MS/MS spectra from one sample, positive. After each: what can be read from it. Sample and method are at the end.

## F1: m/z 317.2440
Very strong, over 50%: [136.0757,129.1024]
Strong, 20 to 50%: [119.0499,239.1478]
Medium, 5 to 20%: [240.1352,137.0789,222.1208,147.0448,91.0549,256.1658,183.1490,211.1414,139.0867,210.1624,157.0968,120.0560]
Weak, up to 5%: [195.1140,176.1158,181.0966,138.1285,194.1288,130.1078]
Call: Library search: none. Ranked ion formulas (unconfirmed): C16H33N2O4+, score 0.13. Retention time: 92 s.

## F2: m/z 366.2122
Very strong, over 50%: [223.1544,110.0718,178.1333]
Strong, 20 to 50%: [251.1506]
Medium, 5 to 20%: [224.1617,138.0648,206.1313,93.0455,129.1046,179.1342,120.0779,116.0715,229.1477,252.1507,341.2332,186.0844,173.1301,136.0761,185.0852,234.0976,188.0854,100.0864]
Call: Tentatively CC(C)CC(NC(=O)C(N)Cc1cnc[nH]1)C(=O)N1CCCC1C(=O)O or a related isomer (C17H27N5O4, [M+H]+). Likely class: Carboxylic acids and derivatives. Retention time: 40 s.
Ranked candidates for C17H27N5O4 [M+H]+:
CC(C)CC(NC(=O)C(N)Cc1cnc[nH]1)C(=O)N1CCCC1C(=O)O: 44%
CCC(C)C(NC(=O)C(N)Cc1cnc[nH]1)C(=O)N1CCCC1C(=O)O: 16%
none of these: 40%
Peak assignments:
252.1507 C16H18N3+ (loss of CH10N2O4)
251.1506 C12H19N4O2+ (loss of C5H9NO2)
234.0976 C10H12N5O2+ (loss of C7H16O2)
229.1477 C13H17N4+ (loss of C4H11NO4)
224.1617 C8H22N3O4+ (loss of C9H6N2)
223.1544 C11H19N4O+ (loss of C6H9NO3)
178.1333 C10H16N3+ (loss of C7H12N2O4)
173.1301 C8H17N2O2+ (loss of C9H11N3O2)
138.0648 C6H8N3O+
136.0761 C8H10NO+
120.0779 C3H10N3O2+
116.0715 C5H10NO2+
110.0718 C5H8N3+
100.0864 C4H10N3+
93.0455 C5H5N2+

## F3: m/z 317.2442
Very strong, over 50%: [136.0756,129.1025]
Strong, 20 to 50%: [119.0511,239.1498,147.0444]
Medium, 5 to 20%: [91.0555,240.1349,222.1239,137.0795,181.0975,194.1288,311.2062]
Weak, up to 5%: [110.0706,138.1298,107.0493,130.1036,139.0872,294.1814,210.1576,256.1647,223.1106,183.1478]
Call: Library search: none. Ranked ion formulas (unconfirmed): C16H33N2O4+, score 0.25. Retention time: 108 s.

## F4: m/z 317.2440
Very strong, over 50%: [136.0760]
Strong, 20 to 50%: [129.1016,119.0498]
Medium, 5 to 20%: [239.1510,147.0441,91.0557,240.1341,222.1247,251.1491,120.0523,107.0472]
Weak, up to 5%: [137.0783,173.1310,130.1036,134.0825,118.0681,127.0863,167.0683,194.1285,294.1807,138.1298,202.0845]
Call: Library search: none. Ranked ion formulas (unconfirmed): C16H33N2O4+, score 0.25. Retention time: 88 s.

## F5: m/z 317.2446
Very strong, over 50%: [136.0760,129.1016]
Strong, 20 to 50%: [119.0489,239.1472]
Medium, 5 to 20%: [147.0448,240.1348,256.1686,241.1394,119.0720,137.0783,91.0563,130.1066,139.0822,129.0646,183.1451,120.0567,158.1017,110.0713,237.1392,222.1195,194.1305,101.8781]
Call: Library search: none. Ranked ion formulas (unconfirmed): C16H33N2O4+, score 0.08. Retention time: 76 s.

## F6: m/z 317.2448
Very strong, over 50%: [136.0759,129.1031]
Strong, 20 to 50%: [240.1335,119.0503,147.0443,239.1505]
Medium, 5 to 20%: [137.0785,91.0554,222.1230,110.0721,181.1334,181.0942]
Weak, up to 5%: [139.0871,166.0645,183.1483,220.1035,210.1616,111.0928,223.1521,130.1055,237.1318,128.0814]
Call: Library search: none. Ranked ion formulas (unconfirmed): C16H33N2O4+, score 0.13. Retention time: 111 s.

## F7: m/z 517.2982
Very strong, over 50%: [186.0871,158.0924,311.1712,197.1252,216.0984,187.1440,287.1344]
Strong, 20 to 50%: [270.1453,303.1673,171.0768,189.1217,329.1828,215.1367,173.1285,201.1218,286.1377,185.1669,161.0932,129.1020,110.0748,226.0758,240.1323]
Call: Tentative composition C22H41N6O8+. Retention time: 127 s.
Peak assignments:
303.1673 C12H23N4O5+
270.1453 C12H20N3O4+
216.0984 C8H14N3O4+
197.1252 C5H17N4O4+
187.1440 C9H19N2O2+
186.0871 C7H12N3O3+
185.1669 C10H21N2O+
173.1285 C8H17N2O2+
171.0768 C7H11N2O3+
161.0932 C6H13N2O3+
158.0924 C6H12N3O2+

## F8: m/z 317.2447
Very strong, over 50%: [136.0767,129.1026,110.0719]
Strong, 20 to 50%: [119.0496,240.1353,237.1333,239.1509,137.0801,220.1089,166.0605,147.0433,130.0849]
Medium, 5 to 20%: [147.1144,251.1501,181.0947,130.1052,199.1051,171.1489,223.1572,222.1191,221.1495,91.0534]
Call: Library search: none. Ranked ion formulas (unconfirmed): C16H33N2O4+, score 0.13. Retention time: 126 s.

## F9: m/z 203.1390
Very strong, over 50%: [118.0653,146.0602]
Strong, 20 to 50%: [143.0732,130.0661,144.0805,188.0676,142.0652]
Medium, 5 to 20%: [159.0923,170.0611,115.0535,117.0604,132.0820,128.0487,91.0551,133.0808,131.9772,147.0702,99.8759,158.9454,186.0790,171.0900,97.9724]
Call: Tentatively Ala-Leu, CC(C)CC(NC(=O)C(C)N)C(=O)O or a related isomer (C9H18N2O3, [M+H]+). Some main peaks are unassigned, so the spectrum may be mixed. Retention time: 68 s.

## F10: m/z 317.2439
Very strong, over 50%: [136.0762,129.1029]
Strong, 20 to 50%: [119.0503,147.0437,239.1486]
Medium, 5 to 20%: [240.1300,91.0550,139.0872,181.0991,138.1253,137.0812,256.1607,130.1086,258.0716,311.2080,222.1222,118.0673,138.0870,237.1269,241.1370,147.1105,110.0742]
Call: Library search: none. Ranked ion formulas (unconfirmed): C16H33N2O4+, score 0.37. Retention time: 87 s.

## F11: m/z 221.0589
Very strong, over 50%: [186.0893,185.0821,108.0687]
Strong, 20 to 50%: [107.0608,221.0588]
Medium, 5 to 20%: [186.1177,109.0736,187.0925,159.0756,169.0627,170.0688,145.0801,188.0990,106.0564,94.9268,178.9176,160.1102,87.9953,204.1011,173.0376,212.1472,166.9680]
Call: Ion C10H10ClN4+, likely [M+H]+ of C10H9ClN4; structure open. This scan alone may not settle the call. Retention time: 66 s.
Ranked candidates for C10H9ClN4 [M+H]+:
4-N-(6-chloropyridazin-3-yl)benzene-1,4-diamine, Nc1ccc(Nc2ccc(Cl)nn2)cc1: 26%
4-N-(5-chloropyrimidin-2-yl)benzene-1,4-diamine, Nc1ccc(Nc2ncc(Cl)cn2)cc1: 4%
Nc1ccc(Nc2nccc(Cl)n2)cc1 (in silico): 3%
none of these: 67%
Peak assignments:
221.0588 C10H10ClN4+ (precursor)
185.0821 C10H9N4+ (loss of HCl)
107.0608 C6H7N2+ (loss of C4H3ClN2)
87.9953 C3H3ClN+ (loss of C7H7N3)

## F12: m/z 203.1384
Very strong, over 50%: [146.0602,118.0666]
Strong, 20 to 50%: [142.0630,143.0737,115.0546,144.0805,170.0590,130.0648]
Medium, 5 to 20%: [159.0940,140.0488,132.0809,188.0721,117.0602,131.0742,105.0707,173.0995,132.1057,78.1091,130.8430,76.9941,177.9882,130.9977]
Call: The ion is C9H19N2O3+. Some main peaks are unassigned, so the spectrum may be mixed. Retention time: 63 s.

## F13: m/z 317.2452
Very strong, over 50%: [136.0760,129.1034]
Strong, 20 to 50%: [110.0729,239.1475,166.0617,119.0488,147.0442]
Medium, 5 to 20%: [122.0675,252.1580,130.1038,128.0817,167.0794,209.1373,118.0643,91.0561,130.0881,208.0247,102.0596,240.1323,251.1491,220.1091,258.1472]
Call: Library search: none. Ranked ion formulas (unconfirmed): C16H33N2O4+, score 0.10. Small ions: 130.0881 C6H12NO2+. Retention time: 124 s.

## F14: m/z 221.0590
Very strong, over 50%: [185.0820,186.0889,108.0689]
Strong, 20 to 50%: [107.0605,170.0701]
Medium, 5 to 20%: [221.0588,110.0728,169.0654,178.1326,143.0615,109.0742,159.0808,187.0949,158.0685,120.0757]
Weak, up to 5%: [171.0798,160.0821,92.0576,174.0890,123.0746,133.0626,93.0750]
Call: Ion C10H10ClN4+, likely [M+H]+ of C10H9ClN4; structure open. Retention time: 33 s.
Ranked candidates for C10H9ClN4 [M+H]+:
4-N-(6-chloropyridazin-3-yl)benzene-1,4-diamine, Nc1ccc(Nc2ccc(Cl)nn2)cc1: 22%
none of these: 78%
Peak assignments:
221.0588 C10H10ClN4+ (precursor)
185.0820 C10H9N4+ (loss of HCl)
170.0701 C10H8N3+ (loss of H2ClN)
143.0615 C9H7N2+ (loss of CH3ClN2)
107.0605 C6H7N2+ (loss of C4H3ClN2)

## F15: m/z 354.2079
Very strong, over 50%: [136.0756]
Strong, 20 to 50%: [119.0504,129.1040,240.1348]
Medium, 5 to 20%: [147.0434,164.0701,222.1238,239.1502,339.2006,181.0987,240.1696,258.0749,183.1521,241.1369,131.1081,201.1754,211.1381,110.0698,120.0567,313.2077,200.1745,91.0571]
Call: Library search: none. No confident formula. Retention time: 41 s.

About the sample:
Source: Homo sapiens
MS platform: maXis
Study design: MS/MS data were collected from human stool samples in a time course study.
Method: maXis instrument, MS/MS
Material: stool
Dataset: Human Stool Study from Human Stool
